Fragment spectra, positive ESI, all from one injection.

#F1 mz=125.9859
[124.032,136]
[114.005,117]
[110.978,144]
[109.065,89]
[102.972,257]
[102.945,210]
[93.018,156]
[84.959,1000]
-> Likely calcium adduct ion: CaC3H4NO2+. A better scan would help confirm this. RT 1.6 min.

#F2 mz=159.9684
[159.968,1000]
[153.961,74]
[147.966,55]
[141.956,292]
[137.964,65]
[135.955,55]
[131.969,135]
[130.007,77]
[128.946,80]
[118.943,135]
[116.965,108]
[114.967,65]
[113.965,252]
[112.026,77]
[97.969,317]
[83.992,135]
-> Reads as inorganic or metal-containing ion. A better scan would help confirm this. RT 1.4 min.

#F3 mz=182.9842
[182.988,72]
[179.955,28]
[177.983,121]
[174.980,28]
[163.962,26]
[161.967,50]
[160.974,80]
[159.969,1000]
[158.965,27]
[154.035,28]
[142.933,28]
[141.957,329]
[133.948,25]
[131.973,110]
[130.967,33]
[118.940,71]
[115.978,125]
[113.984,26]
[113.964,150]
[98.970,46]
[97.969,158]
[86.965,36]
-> Reads as inorganic or metal-containing ion. RT 1.3 min.

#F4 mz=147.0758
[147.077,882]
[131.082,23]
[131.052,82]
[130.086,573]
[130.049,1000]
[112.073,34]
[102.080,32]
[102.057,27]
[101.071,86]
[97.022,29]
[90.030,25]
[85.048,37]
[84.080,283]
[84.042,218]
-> Composition C5H11N2O3+; not identified further. A better scan would help confirm this. RT 0.3 min.

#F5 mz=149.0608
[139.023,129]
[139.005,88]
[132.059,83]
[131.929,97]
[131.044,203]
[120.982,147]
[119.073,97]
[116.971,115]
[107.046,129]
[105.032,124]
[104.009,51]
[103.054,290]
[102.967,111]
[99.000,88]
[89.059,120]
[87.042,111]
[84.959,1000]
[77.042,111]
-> Best ion formula, uncertain: C9H9O2+. A better scan would help confirm this. Much of the strong signal is not assigned to this ion. RT 1.1 min.

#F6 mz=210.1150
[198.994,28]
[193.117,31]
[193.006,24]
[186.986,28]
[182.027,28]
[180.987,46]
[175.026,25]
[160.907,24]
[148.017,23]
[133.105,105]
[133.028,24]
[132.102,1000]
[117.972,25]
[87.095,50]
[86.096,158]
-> Formula candidates: C8H20NO3S+ 0.23. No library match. RT 0.5 min.

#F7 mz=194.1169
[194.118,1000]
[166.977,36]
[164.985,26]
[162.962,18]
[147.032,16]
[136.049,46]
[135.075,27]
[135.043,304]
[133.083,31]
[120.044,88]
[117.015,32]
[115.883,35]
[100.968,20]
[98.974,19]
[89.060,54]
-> C11H16NO2+; most likely C11H15NO2 as [M+H]+. No structure assigned. RT 1.7 min.

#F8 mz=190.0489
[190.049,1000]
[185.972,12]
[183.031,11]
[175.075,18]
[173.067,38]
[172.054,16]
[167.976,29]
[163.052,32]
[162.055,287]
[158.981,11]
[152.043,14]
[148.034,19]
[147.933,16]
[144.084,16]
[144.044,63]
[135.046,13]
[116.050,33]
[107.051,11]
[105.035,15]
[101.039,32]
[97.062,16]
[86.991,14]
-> [M+H]+ of C10H7NO3, probably Kynurenic acid, O=C(O)c1cc(=O)c2ccccc2[nH]1. A better scan would help confirm this. RT 2.0 min.
Fragment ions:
m/z 190.049 precursor
m/z 162.055 C9H8NO2+ (CO lost)
m/z 144.044 C9H6NO+ (CH2O2 lost)
m/z 116.050 C8H6N+ (C2H2O3 lost)
m/z 105.035 C7H5O+ (C3H3NO2 lost)
m/z 101.039 C8H5+ (C2H3NO3 lost)
Chance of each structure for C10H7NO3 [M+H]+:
Kynurenic acid, O=C(O)c1cc(=O)c2ccccc2[nH]1, p=0.71
8-hydroxy-2-quinolinecarboxylic acid, O=C(O)c1ccc2cccc(O)c2n1, p=0.04
none of these, p=0.25

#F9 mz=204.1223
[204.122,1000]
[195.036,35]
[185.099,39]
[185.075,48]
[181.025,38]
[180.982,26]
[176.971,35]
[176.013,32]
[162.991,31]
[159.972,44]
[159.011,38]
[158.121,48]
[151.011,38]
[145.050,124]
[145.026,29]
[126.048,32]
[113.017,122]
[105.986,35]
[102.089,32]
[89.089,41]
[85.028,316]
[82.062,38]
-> Composition C9H18NO4+; not identified further. RT 0.4 min.

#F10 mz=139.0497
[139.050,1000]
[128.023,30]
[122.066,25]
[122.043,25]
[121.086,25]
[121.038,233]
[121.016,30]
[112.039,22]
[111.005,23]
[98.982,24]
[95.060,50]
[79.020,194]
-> C6H7N2O2+; most likely C6H6N2O2 as [M+H]+. No structure assigned. RT 0.4 min.

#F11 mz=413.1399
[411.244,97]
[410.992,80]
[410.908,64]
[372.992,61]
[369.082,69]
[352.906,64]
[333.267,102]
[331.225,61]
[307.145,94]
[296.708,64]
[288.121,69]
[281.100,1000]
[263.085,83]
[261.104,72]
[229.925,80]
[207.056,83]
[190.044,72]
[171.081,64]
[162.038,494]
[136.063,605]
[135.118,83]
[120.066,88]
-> Tentatively N6-Threonylcarbamoyladenosine, CC(O)C(NC(=O)Nc1ncnc2c1ncn2C1OC(CO)C(O)C1O)C(=O)O (C15H20N6O8, [M+H]+). Likely class: Purine nucleosides. RT 1.9 min.
Fragment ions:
m/z 369.082 C12H13N6O8+ (C3H8 lost)
m/z 281.100 C10H13N6O4+
m/z 207.056 C13H7N2O+
m/z 136.063 C5H6N5+
m/z 120.066 C4H10NO3+
Chance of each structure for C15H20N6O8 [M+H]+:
N6-Threonylcarbamoyladenosine, CC(O)C(NC(=O)Nc1ncnc2c1ncn2C1OC(CO)C(O)C1O)C(=O)O, p=0.56
CC(O)C(NC(=O)Nc1ncnc2c1ncn2C1(CO)OCC(O)C1O)C(=O)O, p=0.05
CC(O)C(NC(=O)Nc1ncnc2c1ncn2C1(O)COC(CO)C1O)C(=O)O, p=0.04
none of these, p=0.35

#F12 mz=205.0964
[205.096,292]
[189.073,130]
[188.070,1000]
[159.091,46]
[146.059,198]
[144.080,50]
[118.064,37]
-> [M+H]+ of C11H12N2O2, probably Tryptophan, NC(Cc1c[nH]c2ccccc12)C(=O)O. Likely class: Indoles and derivatives. RT 1.9 min.
Fragment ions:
m/z 205.096 precursor
m/z 188.070 C11H10NO2+ (NH3 lost)
m/z 159.091 C10H11N2+ tryptophan immonium
m/z 146.059 C9H8NO+ (C2H5NO lost)
m/z 144.080 C10H10N+ (CH3NO2 lost)
Chance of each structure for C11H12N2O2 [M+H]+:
Tryptophan, NC(Cc1c[nH]c2ccccc12)C(=O)O, p=0.84
none of these, p=0.16

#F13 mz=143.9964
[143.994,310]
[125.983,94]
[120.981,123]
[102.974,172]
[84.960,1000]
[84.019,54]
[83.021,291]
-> Reads as inorganic or metal-containing ion. RT 1.0 min.

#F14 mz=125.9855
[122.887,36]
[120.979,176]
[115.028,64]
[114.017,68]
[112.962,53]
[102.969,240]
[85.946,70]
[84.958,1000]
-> Likely calcium adduct ion: CaC3H4NO2+. RT 0.9 min.

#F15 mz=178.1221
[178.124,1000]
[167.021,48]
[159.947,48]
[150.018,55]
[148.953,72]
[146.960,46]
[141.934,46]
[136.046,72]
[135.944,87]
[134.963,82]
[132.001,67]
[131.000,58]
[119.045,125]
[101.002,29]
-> Best ion formula, uncertain: C11H16NO+. A better scan would help confirm this. RT 1.6 min.

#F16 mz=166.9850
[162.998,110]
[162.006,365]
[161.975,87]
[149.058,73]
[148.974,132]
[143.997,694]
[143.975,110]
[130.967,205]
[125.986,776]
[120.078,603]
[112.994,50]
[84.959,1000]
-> Reads as inorganic or metal-containing ion. RT 1.5 min.

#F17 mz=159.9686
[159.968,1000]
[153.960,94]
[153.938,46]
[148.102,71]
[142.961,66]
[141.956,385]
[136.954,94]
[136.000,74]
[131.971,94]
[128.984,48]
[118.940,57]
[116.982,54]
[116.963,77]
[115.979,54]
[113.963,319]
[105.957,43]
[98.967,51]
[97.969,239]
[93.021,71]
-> Reads as inorganic or metal-containing ion. RT 0.8 min.

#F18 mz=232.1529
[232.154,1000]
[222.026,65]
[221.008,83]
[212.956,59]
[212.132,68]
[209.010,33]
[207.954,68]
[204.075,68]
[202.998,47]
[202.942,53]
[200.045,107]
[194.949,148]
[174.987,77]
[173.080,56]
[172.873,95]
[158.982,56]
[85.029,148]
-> Composition C11H22NO4+; not identified further. A better scan would help confirm this. RT 1.8 min.

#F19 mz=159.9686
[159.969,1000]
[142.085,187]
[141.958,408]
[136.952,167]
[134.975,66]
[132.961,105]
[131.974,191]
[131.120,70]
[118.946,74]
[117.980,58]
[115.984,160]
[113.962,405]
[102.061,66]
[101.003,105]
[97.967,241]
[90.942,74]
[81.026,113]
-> Reads as inorganic or metal-containing ion. RT 0.5 min.

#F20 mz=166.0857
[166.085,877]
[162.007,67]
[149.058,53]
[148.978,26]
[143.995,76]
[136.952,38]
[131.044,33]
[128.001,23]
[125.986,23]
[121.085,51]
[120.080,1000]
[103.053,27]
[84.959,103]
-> [M+H]+ of C9H11NO2, probably Phenylalanine, NC(Cc1ccccc1)C(=O)O. A better scan would help confirm this. RT 1.0 min.
Fragment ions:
m/z 166.085 precursor
m/z 120.080 C8H10N+ phenylalanine immonium
Chance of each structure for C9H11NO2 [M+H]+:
Phenylalanine, NC(Cc1ccccc1)C(=O)O, p=0.83
none of these, p=0.17

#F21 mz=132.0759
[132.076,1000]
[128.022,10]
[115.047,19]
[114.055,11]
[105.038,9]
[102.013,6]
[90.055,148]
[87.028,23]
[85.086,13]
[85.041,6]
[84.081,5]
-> Tentatively Creatine, CN(CC(=O)O)C(=N)N (C4H9N3O2, [M+H]+). Likely class: Carboxylic acids and derivatives. A better scan would help confirm this. RT 0.3 min.
Fragment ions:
m/z 132.076 precursor
m/z 90.055 C3H8NO2+ (CH2N2 lost)
m/z 85.041 C3H5N2O+ (CH5NO lost)
Chance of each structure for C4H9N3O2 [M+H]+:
Creatine, CN(CC(=O)O)C(=N)N, p=0.57
none of these, p=0.43

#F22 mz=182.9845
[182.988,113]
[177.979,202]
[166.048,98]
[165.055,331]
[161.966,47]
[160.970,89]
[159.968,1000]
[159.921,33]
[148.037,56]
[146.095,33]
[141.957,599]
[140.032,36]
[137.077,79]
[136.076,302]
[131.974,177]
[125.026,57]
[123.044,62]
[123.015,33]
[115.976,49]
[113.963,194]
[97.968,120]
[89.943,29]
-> Reads as inorganic or metal-containing ion. RT 0.7 min.

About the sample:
Source: Mus musculus
MS platform: Bruker impact HD (Q-TOF)
Preparation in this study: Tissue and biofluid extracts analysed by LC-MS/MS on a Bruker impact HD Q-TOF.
Time: embryonic day 17.5
Data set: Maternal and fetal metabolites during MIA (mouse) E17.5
